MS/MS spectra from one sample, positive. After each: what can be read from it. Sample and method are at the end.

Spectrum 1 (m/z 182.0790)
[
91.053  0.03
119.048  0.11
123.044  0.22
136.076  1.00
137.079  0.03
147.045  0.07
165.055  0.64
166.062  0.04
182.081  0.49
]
Ion formula probably C7H13NNaO3+. This scan alone may not settle the call. tR 34 s.

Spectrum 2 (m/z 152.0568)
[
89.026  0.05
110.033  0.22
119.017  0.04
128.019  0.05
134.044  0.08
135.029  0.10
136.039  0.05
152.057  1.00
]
Ion formula C5H6N5O+; adduct and structure open. This scan alone may not settle the call. tR 35 s.

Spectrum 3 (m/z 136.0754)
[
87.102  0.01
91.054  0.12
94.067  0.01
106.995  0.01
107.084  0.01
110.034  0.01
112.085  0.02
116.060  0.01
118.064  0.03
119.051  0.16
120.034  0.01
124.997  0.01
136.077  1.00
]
Ion formula C8H10NO+; adduct and structure open. This scan alone may not settle the call. tR 38 s.

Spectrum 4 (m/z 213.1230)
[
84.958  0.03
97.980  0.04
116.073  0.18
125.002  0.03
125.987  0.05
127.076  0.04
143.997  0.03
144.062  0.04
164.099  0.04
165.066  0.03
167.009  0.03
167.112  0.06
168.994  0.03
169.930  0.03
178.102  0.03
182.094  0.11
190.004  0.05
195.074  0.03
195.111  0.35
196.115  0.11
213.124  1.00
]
Ion formula probably C10H17N2O3+. tR 38 s.

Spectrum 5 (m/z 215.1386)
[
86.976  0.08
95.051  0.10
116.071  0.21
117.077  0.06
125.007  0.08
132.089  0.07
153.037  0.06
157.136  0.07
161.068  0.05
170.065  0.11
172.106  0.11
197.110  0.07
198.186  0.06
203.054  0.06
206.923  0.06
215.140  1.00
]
Ion formula probably C10H19N2O3+. This scan alone may not settle the call. tR 41 s.

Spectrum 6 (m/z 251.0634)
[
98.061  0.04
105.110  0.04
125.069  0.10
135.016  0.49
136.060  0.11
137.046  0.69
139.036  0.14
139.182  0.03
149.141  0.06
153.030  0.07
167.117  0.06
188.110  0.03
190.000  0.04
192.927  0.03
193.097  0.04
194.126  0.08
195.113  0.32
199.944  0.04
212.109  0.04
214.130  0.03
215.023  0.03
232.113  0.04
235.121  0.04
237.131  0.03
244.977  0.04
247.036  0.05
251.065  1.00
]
Ion formula probably C9H12N2NaO5+. This ion alone may not settle the call. tR 47 s.

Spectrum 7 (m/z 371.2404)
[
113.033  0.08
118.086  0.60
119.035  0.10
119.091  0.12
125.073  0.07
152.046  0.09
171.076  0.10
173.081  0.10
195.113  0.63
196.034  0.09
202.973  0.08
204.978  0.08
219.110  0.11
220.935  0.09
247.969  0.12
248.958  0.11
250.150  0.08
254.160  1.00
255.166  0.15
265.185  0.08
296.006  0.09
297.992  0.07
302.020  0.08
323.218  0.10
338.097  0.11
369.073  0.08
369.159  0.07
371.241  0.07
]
Fragments with one fitting formula: 119.035 C5H3N4+, 118.086 C5H12NO2+. tR 51 s.

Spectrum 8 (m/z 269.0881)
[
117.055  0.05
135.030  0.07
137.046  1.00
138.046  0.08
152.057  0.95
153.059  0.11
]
[M+H]+ of C10H12N4O5, probably Inosine, O=c1nc[nH]c2c1ncn2C1OC(CO)C(O)C1O. Likely class: Purine nucleosides. Estimated probability 0.80. tR 65 s.
Peaks:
152.057 C7H8N2O2+•
137.046 C5H5N4O+ (piece *n1cnc2c(=O)nc[nH]c21)
135.030 C5H3N4O+ (piece *n1cnc2c(=O)nc[nH]c21)
117.055 C5H9O3+ (loss of C5H4N4O2)
Candidates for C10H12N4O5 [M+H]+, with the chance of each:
Inosine, O=c1nc[nH]c2c1ncn2C1OC(CO)C(O)C1O 80%
Allopurinol riboside, OCC1OC(n2ncc3c(O)ncnc32)C(O)C1O 4%
not listed 16%

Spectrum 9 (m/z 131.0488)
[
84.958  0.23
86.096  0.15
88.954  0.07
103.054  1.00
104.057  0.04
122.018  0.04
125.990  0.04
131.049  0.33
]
Precursor loses CO to 103.054. Fragments with one fitting formula: 103.054 C8H7+. tR 70 s.

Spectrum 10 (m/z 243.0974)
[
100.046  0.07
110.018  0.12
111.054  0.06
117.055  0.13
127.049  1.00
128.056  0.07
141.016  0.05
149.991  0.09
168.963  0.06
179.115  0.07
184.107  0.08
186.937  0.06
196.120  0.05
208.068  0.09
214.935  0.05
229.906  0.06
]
C10H15N2O5+; most likely C10H14N2O5 as [M+H]+. No structure assigned. Estimated probability 0.89. tR 90 s.
Peaks:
127.049 C5H7N2O2+ (loss of C5H8O3)
117.055 C5H9O3+ (loss of C5H6N2O2)
Candidates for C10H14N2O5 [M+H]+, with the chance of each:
5-Methyl-3-deoxyuridine, Cc1cn(C2OC(CO)CC2O)c(=O)[nH]c1=O 13%
Thymidine, Cc1cn(C2CC(O)C(CO)O2)c(=O)[nH]c1=O 10%
not listed 77%

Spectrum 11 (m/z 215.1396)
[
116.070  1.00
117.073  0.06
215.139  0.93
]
C10H19N2O3+; most likely C10H18N2O3 as [M+H]+. No structure assigned. This scan alone may not settle the call. Estimated probability 0.72. tR 101 s.
Peaks:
215.139 C10H19N2O3+ precursor
116.070 C5H10NO2+ (loss of C5H9NO)
Candidates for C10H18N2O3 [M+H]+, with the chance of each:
Valylproline, CC(C)C(N)C(=O)N1CCCC1C(=O)O 22%
not listed 78%

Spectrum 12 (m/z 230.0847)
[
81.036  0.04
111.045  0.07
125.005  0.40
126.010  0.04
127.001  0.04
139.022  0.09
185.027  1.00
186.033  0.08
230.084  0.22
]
Ion formula probably C10H16NO3S+. Estimated probability 0.55. tR 119 s.
Peaks:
230.084 C10H16NO3S+ precursor
185.027 C8H9O3S+ (loss of C2H7N)
139.022 C7H7OS+ (loss of C3H9NO2)
125.005 C6H5OS+ (loss of C4H11NO2)

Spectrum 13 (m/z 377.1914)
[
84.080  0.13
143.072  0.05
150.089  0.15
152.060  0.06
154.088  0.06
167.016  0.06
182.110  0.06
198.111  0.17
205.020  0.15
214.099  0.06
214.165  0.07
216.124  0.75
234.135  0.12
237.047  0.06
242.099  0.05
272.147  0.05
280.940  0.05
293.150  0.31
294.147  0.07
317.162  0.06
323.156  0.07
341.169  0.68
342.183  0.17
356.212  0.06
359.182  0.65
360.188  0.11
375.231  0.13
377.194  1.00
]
C16H29N2O8+; most likely C16H28N2O8 as [M+H]+. No structure assigned. Likely class: Carboxylic acids and derivatives. This scan alone may not settle the call. Estimated probability 0.89. tR 124 s.
Peaks:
377.194 C16H29N2O8+ precursor
359.182 C16H27N2O7+ (loss of H2O)
341.169 C16H25N2O6+ (loss of 2 H2O)
293.150 C15H21N2O4+ (loss of CH8O4)
234.135 C13H18N2O2+•
216.124 C10H18NO4+ (loss of C6H11NO4)
84.080 C5H10N+

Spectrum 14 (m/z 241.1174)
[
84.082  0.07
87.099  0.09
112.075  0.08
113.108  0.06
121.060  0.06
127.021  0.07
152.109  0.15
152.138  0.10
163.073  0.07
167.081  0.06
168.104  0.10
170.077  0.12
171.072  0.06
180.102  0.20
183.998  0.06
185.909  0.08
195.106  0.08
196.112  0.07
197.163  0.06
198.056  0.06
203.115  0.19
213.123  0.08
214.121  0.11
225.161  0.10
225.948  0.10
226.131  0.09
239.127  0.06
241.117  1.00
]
Ion formula probably C11H17N2O4+. This scan alone may not settle the call. tR 127 s.

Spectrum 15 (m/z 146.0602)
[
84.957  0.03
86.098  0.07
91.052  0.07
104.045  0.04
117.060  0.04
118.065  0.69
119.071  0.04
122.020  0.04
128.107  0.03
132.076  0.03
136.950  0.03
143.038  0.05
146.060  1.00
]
Ion formula C9H8NO+; adduct and structure open. This scan alone may not settle the call. Estimated probability 0.98. tR 131 s.
Peaks:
146.060 C9H8NO+ precursor
118.065 C8H8N+ (loss of CO)

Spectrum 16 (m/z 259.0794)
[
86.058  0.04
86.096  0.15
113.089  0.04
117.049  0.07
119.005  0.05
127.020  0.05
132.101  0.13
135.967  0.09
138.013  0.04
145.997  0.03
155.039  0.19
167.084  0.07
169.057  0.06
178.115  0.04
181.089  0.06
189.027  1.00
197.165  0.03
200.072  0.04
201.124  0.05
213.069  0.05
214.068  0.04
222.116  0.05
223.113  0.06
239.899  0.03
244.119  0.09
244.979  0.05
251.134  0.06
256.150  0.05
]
C8H15N6S2+; most likely C8H14N6S2 as [M+H]+. No structure assigned. Estimated probability 0.82. tR 131 s.
Peaks:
189.027 C5H9N4S2+ (loss of C3H6N2)
155.039 C5H7N4S+ (loss of C3H8N2S)
117.049 C4H9N2S+ (loss of C4H6N4S)
86.096 C5H12N+ (loss of C3H3N5S2)
Candidates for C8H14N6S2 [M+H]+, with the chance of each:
N=C(N)CCSCc1csc(N=C(N)N)n1 38%
N=C(N)CCSC(N=C(N)N)c1cscn1 4%
not listed 58%

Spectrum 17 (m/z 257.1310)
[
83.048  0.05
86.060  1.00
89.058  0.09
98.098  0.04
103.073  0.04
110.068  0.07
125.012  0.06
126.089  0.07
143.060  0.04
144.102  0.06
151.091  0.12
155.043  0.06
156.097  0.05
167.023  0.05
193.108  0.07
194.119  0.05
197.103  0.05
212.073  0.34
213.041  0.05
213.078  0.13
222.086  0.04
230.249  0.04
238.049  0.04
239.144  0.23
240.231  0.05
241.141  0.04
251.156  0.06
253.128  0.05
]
Precursor loses C2H7N to 212.073. Fragments with one fitting formula: 144.102 C7H14NO2+, 86.060 C4H8NO+. tR 136 s.

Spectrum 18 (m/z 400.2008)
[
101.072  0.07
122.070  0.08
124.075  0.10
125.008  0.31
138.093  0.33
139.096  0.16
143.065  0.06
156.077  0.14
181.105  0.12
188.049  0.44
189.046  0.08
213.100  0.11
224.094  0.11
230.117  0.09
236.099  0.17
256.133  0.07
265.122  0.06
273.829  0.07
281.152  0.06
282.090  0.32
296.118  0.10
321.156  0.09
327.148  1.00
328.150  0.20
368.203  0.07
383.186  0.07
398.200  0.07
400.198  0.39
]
Fragments with one fitting formula: 156.077 C6H10N3O2+. tR 141 s.

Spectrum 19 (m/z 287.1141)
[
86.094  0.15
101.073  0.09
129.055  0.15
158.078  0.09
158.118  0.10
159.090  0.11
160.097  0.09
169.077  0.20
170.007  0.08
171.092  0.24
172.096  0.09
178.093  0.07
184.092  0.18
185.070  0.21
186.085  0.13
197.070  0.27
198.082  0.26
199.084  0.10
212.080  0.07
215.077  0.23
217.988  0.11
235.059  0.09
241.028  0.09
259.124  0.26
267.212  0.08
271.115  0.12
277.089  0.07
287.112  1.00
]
Fragments with one fitting formula: 160.097 C7H14NO3+, 158.118 C8H16NO2+, 129.055 C6H9O3+. tR 143 s.

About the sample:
Organism or sample type: Homo sapiens
MS platform: maXis
Study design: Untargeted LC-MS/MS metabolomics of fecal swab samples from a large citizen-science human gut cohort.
Material: feces
Clinical group: unhealthy (not otherwise specified)
Extract: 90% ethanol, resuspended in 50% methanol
Study: AmericanGut3K dataset
